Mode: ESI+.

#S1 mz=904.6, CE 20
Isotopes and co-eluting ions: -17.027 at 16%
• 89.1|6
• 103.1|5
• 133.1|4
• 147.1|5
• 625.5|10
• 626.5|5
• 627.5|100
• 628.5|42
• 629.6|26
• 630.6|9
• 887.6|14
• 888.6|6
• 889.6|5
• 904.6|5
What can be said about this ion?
Ion formula C52H83NNaO10+; adduct and structure open. Another ion of the same compound would help confirm this. Elutes at 3.9 min.

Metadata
Sample origin: Homo sapiens
MS platform: Bruker Impact II QqTOF
Study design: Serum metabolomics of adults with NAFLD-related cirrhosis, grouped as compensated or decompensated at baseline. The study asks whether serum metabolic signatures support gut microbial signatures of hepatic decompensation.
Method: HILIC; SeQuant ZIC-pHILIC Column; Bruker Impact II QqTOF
Material: serum
Clinical group: decompensated NAFLD-related cirrhosis
Sample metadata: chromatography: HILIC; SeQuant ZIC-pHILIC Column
Data set: Cirrhosis-related metabolomics study
Accession: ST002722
